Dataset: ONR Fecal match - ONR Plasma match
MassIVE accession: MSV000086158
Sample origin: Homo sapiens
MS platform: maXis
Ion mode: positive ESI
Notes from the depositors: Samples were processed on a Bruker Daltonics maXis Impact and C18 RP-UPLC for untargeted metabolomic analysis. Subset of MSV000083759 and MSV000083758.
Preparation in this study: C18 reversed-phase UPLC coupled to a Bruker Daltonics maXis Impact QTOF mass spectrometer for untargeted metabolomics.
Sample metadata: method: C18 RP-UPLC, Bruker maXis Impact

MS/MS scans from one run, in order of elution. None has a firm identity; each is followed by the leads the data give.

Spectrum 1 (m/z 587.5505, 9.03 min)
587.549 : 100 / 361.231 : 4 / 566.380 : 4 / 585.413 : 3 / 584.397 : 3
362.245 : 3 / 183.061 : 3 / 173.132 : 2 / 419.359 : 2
Tentative composition C36H76O3P+.

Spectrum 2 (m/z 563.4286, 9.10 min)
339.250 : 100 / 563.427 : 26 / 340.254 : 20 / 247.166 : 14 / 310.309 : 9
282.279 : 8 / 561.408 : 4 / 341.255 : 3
Tentative composition C32H60NaO6+. (p = 0.59)

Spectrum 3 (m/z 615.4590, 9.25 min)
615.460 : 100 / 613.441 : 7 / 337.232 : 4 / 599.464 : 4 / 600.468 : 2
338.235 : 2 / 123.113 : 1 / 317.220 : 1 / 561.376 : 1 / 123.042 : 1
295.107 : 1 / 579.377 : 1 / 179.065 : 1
Likely formula C36H64O6 ([M+Na]+, ion C36H64NaO6+).

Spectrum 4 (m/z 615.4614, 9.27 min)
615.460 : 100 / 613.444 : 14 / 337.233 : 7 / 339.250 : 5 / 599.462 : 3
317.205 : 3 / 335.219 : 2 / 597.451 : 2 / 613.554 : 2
Likely formula C36H64O6 ([M+Na]+, ion C36H64NaO6+).

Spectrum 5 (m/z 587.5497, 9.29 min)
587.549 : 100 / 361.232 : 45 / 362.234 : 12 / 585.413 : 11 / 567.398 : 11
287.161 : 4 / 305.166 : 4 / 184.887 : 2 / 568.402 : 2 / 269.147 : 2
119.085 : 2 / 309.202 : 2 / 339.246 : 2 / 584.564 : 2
Ion formula C36H72N2NaO2+; adduct and structure open. This ion alone may not settle the call.

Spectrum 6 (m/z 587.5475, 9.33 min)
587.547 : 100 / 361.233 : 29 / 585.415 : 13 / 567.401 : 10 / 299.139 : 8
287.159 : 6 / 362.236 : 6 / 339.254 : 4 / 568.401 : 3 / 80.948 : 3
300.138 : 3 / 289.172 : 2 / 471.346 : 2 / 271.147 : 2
Ion formula C36H72N2NaO2+; adduct and structure open. This ion alone may not settle the call.

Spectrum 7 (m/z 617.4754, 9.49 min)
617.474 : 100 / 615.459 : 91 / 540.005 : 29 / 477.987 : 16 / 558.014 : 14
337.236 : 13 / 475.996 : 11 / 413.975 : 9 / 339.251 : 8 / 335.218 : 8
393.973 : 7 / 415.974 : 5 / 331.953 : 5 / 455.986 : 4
Tentative composition C36H66NaO6+. A better scan would help confirm this.

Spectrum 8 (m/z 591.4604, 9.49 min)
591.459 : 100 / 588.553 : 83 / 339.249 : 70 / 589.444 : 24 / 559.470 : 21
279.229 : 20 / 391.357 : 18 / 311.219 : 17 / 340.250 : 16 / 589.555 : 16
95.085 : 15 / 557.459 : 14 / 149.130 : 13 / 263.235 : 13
Not annotated.

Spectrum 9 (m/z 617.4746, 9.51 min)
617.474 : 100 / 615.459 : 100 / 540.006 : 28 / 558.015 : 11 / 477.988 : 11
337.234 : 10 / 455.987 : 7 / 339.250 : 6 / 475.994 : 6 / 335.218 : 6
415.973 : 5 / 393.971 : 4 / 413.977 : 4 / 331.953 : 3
Tentative composition C36H66NaO6+. A better scan would help confirm this.

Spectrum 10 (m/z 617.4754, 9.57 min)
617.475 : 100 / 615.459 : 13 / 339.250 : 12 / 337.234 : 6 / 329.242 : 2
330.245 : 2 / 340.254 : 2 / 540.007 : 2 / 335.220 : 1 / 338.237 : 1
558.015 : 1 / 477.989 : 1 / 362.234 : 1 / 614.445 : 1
Likely formula C36H66O6 ([M+Na]+, ion C36H66NaO6+). (p = 0.82)

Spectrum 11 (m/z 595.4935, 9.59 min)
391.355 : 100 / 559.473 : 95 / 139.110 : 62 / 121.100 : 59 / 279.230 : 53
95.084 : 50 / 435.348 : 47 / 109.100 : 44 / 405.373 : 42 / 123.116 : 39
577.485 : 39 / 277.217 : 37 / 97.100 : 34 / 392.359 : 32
Tentative composition C36H67O6+. (p = 0.89).
Fragment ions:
- 95.084 C7H11+
- 97.100 C7H13+
- 109.100 C8H13+
- 121.100 C9H13+
- 123.116 C9H15+
- 139.110 C9H15O+
- 277.217 C18H29O2+
- 279.230 C18H31O2+
- 391.355 C26H47O2+
- 405.373 C27H49O2+
- 435.348 C27H47O4+
- 559.473 C36H63O4+ (2 H2O lost)
Structure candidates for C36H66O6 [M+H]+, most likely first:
- 13,24-dioxohexatriacontanedioic acid, O=C(O)CCCCCCCCCCCC(=O)CCCCCCCCCCC(=O)CCCCCCCCCCCC(=O)O 4%
- CCCCCCC(O)CC=CCCCCCCC(C(=O)O)C(=CCCCCCCCCO)CCCCCCCC(=O)O 3%
- not listed 93%

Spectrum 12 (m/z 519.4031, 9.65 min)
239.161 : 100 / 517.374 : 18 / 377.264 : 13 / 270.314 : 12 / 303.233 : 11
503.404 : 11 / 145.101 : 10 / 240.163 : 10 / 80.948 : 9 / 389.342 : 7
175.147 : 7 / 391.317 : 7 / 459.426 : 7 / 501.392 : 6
Not annotated.

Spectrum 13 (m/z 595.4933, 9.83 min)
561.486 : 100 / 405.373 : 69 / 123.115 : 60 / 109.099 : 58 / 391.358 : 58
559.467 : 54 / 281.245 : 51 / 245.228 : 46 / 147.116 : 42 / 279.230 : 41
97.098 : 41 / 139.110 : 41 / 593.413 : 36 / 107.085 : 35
Mass differences fit 2 H2O to 559.467. By mass alone: 97.098 C7H13+.

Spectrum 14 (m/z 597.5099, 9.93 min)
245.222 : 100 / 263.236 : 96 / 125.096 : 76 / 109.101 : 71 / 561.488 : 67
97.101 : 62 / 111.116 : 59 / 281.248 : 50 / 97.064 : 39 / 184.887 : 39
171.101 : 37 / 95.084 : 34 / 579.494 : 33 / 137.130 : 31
Ranked ion formulas (unconfirmed): C36H69O6+ (score 0.43, explains 83%). Mass differences fit H2O to 579.494, 2 H2O to 561.488. By mass alone: 111.116 C8H15+, 109.101 C8H13+, 97.101 C7H13+.

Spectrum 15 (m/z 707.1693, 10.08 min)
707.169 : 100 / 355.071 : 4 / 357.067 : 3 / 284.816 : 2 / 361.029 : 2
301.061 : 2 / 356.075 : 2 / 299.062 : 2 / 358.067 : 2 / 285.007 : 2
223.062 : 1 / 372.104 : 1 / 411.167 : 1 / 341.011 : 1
Reads as siloxane background ion. A better scan would help confirm this. (p = 0.92)

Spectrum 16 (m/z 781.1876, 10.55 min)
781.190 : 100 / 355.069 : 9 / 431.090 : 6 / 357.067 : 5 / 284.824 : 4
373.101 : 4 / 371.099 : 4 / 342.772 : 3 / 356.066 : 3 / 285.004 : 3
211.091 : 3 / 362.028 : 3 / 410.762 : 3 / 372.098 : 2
Reads as siloxane background ion. A better scan would help confirm this. (p = 0.93)

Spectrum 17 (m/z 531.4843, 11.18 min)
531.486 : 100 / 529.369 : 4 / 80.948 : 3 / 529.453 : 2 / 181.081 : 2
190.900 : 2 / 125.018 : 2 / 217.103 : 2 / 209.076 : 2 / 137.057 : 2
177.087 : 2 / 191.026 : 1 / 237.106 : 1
Ion formula C32H64N2NaO2+; adduct and structure open. This ion alone may not settle the call.

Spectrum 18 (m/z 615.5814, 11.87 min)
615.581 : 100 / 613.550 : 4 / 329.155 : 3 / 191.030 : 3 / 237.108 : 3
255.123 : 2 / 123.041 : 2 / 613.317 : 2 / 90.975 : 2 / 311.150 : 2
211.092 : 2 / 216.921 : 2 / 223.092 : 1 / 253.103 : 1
Tentative composition C38H76N2NaO2+. This ion alone may not settle the call.

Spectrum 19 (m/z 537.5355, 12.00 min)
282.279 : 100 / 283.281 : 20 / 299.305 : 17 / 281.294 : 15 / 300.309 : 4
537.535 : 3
Tentatively N-[2-(hexadecanoylamino)ethyl]hexadecanamide, CCCCCCCCCCCCCCCC(=O)NCCNC(=O)CCCCCCCCCCCCCCC or a related isomer (C34H68N2O2, [M+H]+). (p = 0.68).
Fragment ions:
- 281.294 C18H37N2+
- 282.279 C18H36NO+
- 299.305 C18H39N2O+
- 537.535 C34H69N2O2+ (precursor)
Structure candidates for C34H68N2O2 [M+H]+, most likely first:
- N-[2-(hexadecanoylamino)ethyl]hexadecanamide, CCCCCCCCCCCCCCCC(=O)NCCNC(=O)CCCCCCCCCCCCCCC 68%
- not listed 32%

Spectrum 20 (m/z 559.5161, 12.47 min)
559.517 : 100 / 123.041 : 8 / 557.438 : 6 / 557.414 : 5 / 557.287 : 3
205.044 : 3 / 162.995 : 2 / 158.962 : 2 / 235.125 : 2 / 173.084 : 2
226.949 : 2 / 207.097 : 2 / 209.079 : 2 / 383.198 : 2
Reads as inorganic or metal-containing ion. A better scan would help confirm this. (p = 0.77)

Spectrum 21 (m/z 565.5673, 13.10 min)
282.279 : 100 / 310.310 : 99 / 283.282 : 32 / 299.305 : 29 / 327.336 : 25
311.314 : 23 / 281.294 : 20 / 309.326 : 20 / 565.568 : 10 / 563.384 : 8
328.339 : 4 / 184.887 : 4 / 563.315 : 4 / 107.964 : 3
Tentatively N-[2-(hexadecanoylamino)ethyl]octadecanamide, CCCCCCCCCCCCCCCCCC(=O)NCCNC(=O)CCCCCCCCCCCCCCC or a related isomer (C36H72N2O2, [M+H]+). (p = 0.52).
Fragment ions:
- 281.294 C18H37N2+
- 282.279 C18H36NO+
- 299.305 C18H39N2O+
- 309.326 C20H41N2+
- 310.310 C20H40NO+
- 327.336 C20H43N2O+
- 565.568 C36H73N2O2+ (precursor)
Structure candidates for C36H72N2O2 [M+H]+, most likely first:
- N-[2-(hexadecanoylamino)ethyl]octadecanamide, CCCCCCCCCCCCCCCCCC(=O)NCCNC(=O)CCCCCCCCCCCCCCC 42%
- not listed 58%

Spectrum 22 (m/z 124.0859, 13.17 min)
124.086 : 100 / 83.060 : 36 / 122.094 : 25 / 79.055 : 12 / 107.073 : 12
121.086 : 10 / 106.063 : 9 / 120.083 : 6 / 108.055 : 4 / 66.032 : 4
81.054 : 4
Tentative composition C6H10N3+.

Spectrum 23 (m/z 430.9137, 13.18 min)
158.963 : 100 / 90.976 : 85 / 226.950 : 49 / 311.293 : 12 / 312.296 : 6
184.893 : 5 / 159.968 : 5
Reads as inorganic or metal-containing ion. (p = 0.80)

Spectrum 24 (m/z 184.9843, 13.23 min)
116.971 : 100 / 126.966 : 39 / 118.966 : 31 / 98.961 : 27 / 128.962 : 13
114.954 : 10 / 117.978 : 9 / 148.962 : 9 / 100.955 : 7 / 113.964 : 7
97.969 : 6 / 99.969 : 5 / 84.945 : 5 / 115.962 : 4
Reads as inorganic or metal-containing ion. (p = 0.80)

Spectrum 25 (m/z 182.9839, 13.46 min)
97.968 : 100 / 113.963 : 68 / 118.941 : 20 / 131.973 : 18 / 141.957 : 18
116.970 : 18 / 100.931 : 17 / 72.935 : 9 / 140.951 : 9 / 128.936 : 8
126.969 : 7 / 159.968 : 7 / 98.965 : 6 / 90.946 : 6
Reads as inorganic or metal-containing ion. (p = 0.80)

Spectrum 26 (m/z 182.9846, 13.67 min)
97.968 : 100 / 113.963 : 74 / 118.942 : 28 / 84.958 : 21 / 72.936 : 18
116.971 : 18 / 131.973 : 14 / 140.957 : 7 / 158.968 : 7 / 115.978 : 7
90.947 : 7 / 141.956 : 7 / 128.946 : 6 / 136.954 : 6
Reads as inorganic or metal-containing ion. (p = 0.80)

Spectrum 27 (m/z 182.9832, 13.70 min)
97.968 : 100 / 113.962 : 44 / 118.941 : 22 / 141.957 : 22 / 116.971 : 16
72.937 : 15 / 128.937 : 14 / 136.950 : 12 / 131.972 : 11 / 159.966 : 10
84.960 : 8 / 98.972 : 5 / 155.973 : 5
Reads as inorganic or metal-containing ion. (p = 0.80)
